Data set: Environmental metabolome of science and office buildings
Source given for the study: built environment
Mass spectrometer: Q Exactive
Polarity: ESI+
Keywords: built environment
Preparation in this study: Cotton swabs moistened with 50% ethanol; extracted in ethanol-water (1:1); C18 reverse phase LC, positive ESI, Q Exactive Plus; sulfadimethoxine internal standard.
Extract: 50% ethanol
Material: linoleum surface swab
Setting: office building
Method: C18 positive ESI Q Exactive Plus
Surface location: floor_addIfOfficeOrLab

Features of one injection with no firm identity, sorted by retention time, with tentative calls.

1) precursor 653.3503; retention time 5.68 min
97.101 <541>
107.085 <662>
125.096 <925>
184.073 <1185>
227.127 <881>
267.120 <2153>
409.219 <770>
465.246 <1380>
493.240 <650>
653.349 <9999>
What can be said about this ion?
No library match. Tentative formulas, best first: C32H54NaO12+, score 0.28. Fragments with one fitting formula: 107.085 C8H11+, 97.101 C7H13+.

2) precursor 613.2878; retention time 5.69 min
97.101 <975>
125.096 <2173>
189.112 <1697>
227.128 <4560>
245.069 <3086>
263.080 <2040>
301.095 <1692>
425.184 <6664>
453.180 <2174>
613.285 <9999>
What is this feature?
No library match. Formula: undetermined. Fragments with one fitting formula: 97.101 C7H13+.

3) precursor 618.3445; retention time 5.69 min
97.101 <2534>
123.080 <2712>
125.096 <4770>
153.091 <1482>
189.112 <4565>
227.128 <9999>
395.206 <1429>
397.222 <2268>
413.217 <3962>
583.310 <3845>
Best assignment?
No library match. Formula: undetermined. Fragments with one fitting formula: 123.080 C8H11O+, 97.101 C7H13+.

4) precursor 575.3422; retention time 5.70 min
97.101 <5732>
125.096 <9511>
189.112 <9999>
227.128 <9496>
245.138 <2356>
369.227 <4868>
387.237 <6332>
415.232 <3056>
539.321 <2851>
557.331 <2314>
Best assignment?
Ion formula probably C29H51O11+.
Peak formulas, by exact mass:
97.101: C7H13+
189.112: C9H17O4+
227.128: C12H19O4+
245.138: C12H21O5+
369.227: C20H33O6+
387.237: C20H35O7+
415.232: C21H35O8+
539.321: C29H47O9+
557.331: C29H49O10+

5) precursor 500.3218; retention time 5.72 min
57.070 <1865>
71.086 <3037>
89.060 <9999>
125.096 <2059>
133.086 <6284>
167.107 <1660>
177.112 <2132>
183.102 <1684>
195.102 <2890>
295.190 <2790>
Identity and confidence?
C26H46NO8+; most likely C26H42O8 as [M+NH4]+. No structure assigned. Another ion of the same compound would help confirm this. Estimated probability 0.74.
Peak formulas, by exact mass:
57.070: C4H9+
71.086: C5H11+
89.060: C4H9O2+
133.086: C6H13O3+
167.107: C10H15O2+
177.112: C8H17O4+
183.102: C10H15O3+
195.102: C11H15O3+
295.190: C17H27O4+

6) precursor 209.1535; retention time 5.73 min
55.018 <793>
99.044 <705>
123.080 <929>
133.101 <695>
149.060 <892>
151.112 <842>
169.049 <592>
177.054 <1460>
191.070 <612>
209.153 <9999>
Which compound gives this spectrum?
C13H21O2+; most likely C13H20O2 as [M+H]+. No structure assigned. Estimated probability 0.82.
Peak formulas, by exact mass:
55.018: C3H3O+
99.044: C5H7O2+
123.080: C8H11O+
133.101: C10H13+
151.112: C10H15O+
209.153: C13H21O2+ (precursor)

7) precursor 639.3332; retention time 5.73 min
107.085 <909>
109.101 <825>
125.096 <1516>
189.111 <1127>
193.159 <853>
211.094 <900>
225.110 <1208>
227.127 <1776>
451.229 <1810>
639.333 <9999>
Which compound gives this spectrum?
C31H52NaO12+; most likely C31H52O12 as [M+Na]+. No structure assigned. Another ion of the same compound would help confirm this. Estimated probability 0.79.
Peak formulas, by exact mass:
107.085: C8H11+
109.101: C8H13+
189.111: C9H17O4+
193.159: C13H21O+
211.094: C9H16NaO4+
225.110: C10H18NaO4+
227.127: C12H19O4+
451.229: C22H36NaO8+
639.333: C31H52NaO12+ (precursor)

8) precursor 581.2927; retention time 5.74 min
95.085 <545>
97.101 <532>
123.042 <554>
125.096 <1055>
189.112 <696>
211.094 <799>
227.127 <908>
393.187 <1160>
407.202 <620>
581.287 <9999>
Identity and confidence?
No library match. Tentative formulas, best first: C28H46NaO11+, score 0.27. Fragments with one fitting formula: 97.101 C7H13+, 95.085 C7H11+.
